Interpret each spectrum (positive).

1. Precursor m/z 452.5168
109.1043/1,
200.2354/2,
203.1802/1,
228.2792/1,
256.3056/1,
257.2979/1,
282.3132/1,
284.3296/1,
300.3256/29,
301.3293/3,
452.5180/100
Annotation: Ion formula probably C31H66N+. A better scan would help confirm this. Retention time: 8.6 min.

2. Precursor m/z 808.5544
146.9808/20 [C3HNO6+•],
184.0733/7 [C10H11NNaO+],
185.0407/5,
201.0383/10 [C6H10NaO6+],
203.0506/8,
246.1653/3,
263.2396/2,
340.3952/3,
346.2706/10 [C20H37NNaO2+],
347.2769/3,
348.2785/3,
384.1620/10,
418.3043/2,
432.3468/3,
454.1751/2,
484.3420/5 [C28H47NNaO4+],
502.3582/2,
525.3150/2,
536.6083/3,
621.4802/8,
622.4781/3,
622.5173/4,
623.3728/3,
624.3669/5,
638.3806/6,
664.4031/100 [C34H59NNaO10+],
665.4081/44,
666.3994/5,
747.4907/2,
776.5335/8 [C42H75NNaO10+ (loss of CH4O)],
790.5616/8,
791.5626/4,
804.5544/4,
805.5649/4,
806.5417/2,
808.5449/22
Annotation: A weak lead: HexCer 37:3;O5, C43H79NO11, [M+Na]+. A better scan would help confirm this. Retention time: 8.3 min.

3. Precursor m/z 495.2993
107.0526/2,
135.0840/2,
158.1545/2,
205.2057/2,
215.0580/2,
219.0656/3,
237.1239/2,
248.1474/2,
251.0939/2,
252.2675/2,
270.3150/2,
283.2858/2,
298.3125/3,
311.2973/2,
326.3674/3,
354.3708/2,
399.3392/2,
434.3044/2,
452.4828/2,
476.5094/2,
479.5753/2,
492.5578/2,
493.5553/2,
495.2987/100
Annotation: Composition C29H45NaO3P+; not identified further. Another ion of the same compound would help confirm this. Retention time: 8.5 min.

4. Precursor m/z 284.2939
95.0876/3,
97.1016/2 [C7H13+],
98.0994/6,
101.9770/1,
107.0833/1,
109.0980/2,
111.1197/1,
112.1157/5,
113.1156/1,
114.1286/1,
126.1293/1,
127.1308/1,
135.0563/1,
138.1323/1,
140.1340/1,
154.1493/1,
155.1627/1,
167.1644/1,
168.1762/1,
179.0204/1,
182.1881/1,
188.0767/1,
196.2051/1,
210.2256/3,
225.2485/1,
238.2553/1,
240.2662/1,
252.2645/1,
266.2855/25 [C18H36N+ (loss of H2O)],
267.2896/4,
284.2948/100 [precursor]
Annotation: Ion formula probably C18H38NO+. A better scan would help confirm this. Retention time: 8.5 min.

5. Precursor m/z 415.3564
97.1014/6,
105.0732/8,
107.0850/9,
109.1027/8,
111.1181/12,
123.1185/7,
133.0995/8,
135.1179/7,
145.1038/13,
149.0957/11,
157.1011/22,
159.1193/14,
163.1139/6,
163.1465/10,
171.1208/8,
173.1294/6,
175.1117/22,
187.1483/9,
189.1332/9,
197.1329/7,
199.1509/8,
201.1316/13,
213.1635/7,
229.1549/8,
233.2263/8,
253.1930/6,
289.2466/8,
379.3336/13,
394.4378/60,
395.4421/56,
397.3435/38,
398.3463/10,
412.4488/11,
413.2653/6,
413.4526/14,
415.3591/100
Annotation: Likely formula C28H46O2 ([M+H]+, ion C28H47O2+). Retention time: 8.4 min.

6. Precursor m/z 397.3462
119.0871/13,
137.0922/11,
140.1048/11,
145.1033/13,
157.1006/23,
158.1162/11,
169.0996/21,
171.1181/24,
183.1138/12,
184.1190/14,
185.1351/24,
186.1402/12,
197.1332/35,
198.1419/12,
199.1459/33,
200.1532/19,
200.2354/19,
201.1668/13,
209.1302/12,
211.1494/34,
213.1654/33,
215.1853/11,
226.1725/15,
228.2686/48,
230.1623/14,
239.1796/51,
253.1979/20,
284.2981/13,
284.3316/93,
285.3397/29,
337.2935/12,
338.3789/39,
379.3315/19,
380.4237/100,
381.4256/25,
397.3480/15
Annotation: Composition C28H45O+; not identified further. A better scan would help confirm this. Retention time: 8.3 min.

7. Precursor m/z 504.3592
235.0511/26 [C12H12O3P+],
236.0515/3,
291.1140/62 [C16H20O3P+],
292.1165/9,
347.1773/100 [C20H28O3P+],
348.1810/23,
403.2379/19,
404.2435/7,
459.3004/8
Annotation: [M+NH4]+ of C30H47O3P; best candidate, uncertain: bis(2,4-ditert-butylphenyl) ethyl phosphite, CCOP(Oc1ccc(C(C)(C)C)cc1C(C)(C)C)Oc1ccc(C(C)(C)C)cc1C(C)(C)C. A better scan would help confirm this. Retention time: 8.5 min.
Possible structures for C30H47O3P [M+NH4]+ (probability): bis(2,4-ditert-butylphenyl) ethyl phosphite, CCOP(Oc1ccc(C(C)(C)C)cc1C(C)(C)C)Oc1ccc(C(C)(C)C)cc1C(C)(C)C, p=58%; not listed, p=42%

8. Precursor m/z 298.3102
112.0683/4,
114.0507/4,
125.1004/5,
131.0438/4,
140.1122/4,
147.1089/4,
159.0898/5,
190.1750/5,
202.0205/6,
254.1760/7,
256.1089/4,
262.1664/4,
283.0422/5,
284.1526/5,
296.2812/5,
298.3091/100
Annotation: Ion formula probably C19H40NO+. Retention time: 8.3 min.

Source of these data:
Source: Trachymyrmex septentrionalis fungus garden with fungus
Acquired on: maXis
Method: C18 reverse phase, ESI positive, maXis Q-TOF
Strain: JKS1884
Extract: dichloromethane-methanol 2:1
Material: fungus garden
Data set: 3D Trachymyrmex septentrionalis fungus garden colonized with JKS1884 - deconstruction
